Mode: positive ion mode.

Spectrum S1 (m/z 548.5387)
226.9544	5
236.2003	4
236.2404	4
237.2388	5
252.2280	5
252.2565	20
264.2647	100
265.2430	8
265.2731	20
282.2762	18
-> The ion is C36H70NO2+. This scan alone may not settle the call. Much of the strong signal is not assigned to this ion. RT 10.0 min.

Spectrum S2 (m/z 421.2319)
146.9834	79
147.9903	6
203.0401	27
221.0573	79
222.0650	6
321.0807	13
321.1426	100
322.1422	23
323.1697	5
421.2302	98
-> [M+Na]+ of C18H39O7P; best candidate, uncertain: Tri(butoxyethyl)phosphate, CCCCOCCOP(=O)(OCCOCCCC)OCCOCCCC. Class: Organic phosphoric acids and derivatives. This scan alone may not settle the call. RT 9.0 min.
Assigned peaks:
  m/z 421.2302 C18H39NaO7P+ (precursor)
  m/z 321.1426 C12H27NaO6P+ (loss of C6H12O)
Candidates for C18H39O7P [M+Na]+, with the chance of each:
  Tri(butoxyethyl)phosphate, CCCCOCCOP(=O)(OCCOCCCC)OCCOCCCC: 64%
  not listed: 36%

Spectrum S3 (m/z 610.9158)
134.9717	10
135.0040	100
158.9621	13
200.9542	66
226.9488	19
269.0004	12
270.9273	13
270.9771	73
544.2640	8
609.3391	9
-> Likely inorganic or metal-containing ion. This scan alone may not settle the call. RT 12.0 min.

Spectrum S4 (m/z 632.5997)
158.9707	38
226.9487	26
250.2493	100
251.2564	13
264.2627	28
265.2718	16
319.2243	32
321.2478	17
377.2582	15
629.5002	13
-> Tentative composition C41H78NO3+. This scan alone may not settle the call. RT 9.3 min.

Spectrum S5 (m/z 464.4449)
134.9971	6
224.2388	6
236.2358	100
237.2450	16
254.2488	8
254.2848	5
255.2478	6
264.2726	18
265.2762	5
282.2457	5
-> A weak lead: Cer 30:1;O2, C30H59NO3, [M+H-H2O]+. RT 8.5 min.
Assigned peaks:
  m/z 282.2457 C17H32NO2+ (loss of C13H26)
  m/z 254.2848 C17H36N+
  m/z 254.2488 C16H32NO+
  m/z 236.2358 C16H30N+
  m/z 224.2388 C15H30N+

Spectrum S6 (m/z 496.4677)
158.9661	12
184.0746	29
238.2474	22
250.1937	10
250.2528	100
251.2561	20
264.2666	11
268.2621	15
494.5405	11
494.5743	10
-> Likely the lipid Cer 31:1;O2 (C31H61NO3, [M+H]+). RT 8.8 min.
Assigned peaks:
  m/z 268.2621 C17H34NO+
  m/z 264.2666 C18H34N+
  m/z 250.2528 C17H32N+

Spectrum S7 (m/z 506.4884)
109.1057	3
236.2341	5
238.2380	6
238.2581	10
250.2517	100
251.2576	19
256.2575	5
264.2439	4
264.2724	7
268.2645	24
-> A weak lead: Cer 33:1;O2, C33H65NO3, [M+H-H2O]+. This scan alone may not settle the call. RT 9.2 min.
Assigned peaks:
  m/z 268.2645 C17H34NO+
  m/z 264.2724 C18H34N+
  m/z 250.2517 C17H32N+

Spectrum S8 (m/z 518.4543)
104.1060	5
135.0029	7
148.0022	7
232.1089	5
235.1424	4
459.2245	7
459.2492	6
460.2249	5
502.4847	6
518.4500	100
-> Tentative composition C31H61NNaO3+. Another ion of the same compound would help confirm this. RT 8.8 min.

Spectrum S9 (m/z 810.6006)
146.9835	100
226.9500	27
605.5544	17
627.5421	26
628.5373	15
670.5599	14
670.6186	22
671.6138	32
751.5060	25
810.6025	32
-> Likely the lipid PC 38:4 (C46H84NO8P, [M+H]+). RT 11.7 min.
Assigned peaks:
  m/z 810.6025 C46H85NO8P+ (precursor)
  m/z 670.6186 C44H80NO3+ (loss of C2H5O5P)
  m/z 605.5544 C39H73O4+
  m/z 146.9835 C4H4O4P+

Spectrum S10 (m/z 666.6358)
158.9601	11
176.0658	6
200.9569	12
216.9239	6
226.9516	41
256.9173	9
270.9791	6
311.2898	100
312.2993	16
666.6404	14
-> Tentative composition C42H84NO4+. This scan alone may not settle the call. Much of the strong signal is not assigned to this ion. RT 10.5 min.

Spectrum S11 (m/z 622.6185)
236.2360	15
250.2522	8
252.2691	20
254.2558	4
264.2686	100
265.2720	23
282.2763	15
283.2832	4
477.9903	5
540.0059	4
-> C40H80NO3+; most likely C40H79NO3 as [M+H]+. No structure assigned. Class: Sphingolipids. This scan alone may not settle the call. RT 11.6 min.
Assigned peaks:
  m/z 264.2686 C18H34N+
  m/z 252.2691 C17H34N+
  m/z 250.2522 C17H32N+
  m/z 236.2360 C16H30N+

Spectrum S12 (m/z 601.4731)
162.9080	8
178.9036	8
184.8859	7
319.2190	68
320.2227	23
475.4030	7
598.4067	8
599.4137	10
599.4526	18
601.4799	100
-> Tentative composition C38H63O5+. The selected precursor is its M+2 isotope peak. RT 9.2 min.

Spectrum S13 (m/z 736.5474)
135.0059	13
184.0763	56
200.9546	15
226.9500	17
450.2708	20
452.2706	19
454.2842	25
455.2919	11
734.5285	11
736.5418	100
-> A weak lead: PS O-33:0, C39H78NO9P, [M+H]+. RT 8.9 min.

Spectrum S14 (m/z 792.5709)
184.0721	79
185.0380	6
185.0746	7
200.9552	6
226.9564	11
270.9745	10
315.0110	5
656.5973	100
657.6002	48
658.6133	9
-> Tentative composition C42H83NO10P+. Class: Glycerophospholipids. RT 11.0 min.
Assigned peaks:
  m/z 184.0721 C5H15NO4P+

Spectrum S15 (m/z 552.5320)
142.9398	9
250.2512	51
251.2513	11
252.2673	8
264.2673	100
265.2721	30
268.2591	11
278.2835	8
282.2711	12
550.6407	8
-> Tentative composition C35H70NO3+. Another ion of the same compound would help confirm this. RT 9.7 min.
Assigned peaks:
  m/z 278.2835 C19H36N+
  m/z 264.2673 C18H34N+
  m/z 252.2673 C17H34N+
  m/z 250.2512 C17H32N+

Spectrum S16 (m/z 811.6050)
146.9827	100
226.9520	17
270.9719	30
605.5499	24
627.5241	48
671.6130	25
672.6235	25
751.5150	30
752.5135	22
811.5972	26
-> Tentative composition C46H85NO8P+. The selected precursor is its M+1 isotope peak. RT 11.7 min.

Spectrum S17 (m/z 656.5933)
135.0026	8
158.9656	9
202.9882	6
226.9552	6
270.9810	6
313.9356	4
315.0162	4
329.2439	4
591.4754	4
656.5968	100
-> Tentative composition C41H79NNaO3+. Another ion of the same compound would help confirm this. RT 11.0 min.

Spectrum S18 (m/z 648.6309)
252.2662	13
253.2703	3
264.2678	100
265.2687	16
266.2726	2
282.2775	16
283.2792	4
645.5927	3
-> A weak lead: Cer 42:2;O2, C42H81NO3, [M+H]+. This scan alone may not settle the call. RT 11.5 min.
Assigned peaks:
  m/z 282.2775 C18H36NO+
  m/z 264.2678 C18H34N+

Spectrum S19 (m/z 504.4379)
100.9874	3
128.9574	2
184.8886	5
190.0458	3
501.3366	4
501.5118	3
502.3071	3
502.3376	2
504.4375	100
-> The ion is C30H59NNaO3+. Another ion of the same compound would help confirm this. RT 8.5 min.

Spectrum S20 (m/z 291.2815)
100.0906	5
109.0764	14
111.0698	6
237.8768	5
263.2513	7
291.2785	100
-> Tentative composition C19H35N2+. This scan alone may not settle the call. RT 8.2 min.
Assigned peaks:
  m/z 291.2785 C19H35N2+ (precursor)
  m/z 263.2513 C17H31N2+ (loss of C2H4)
  m/z 109.0764 C6H9N2+ (loss of C13H26)

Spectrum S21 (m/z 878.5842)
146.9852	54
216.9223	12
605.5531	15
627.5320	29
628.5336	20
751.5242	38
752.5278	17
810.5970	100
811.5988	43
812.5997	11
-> Tentative composition C47H86NNaO10P+. Another ion of the same compound would help confirm this. RT 9.0 min.
Assigned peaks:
  m/z 146.9852 C4H4O4P+

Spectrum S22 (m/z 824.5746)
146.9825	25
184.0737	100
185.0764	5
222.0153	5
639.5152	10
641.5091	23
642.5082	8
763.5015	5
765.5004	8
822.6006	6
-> Tentative composition C46H83NO9P+. This scan alone may not settle the call. RT 8.4 min.
Assigned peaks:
  m/z 765.5004 C43H74O9P+ (loss of C3H9N)
  m/z 222.0153 C6H9NO6P+
  m/z 184.0737 C5H15NO4P+

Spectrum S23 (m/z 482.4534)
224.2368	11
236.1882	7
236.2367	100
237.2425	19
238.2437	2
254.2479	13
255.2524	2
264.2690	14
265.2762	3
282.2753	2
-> Likely the lipid Cer 30:1;O2 (C30H59NO3, [M+H]+). RT 8.5 min.
Assigned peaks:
  m/z 264.2690 C18H34N+
  m/z 254.2479 C16H32NO+
  m/z 236.2367 C16H30N+
  m/z 224.2368 C15H30N+

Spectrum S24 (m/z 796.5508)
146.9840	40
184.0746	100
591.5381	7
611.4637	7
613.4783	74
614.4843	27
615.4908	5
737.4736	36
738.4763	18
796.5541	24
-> Tentative composition C42H80NNaO9P+. RT 8.1 min.
Assigned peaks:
  m/z 796.5541 C42H80NNaO9P+ (precursor)
  m/z 737.4736 C39H71NaO9P+ (loss of C3H9N)

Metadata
Source given for the study: animalia
Instrument: maXis
Preparation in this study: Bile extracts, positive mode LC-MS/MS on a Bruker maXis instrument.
Material: bile
Method: positive mode LC-MS/MS, maXis
Title: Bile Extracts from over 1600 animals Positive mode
Tags: Bile Acids, Animals, Bile Salts
Repository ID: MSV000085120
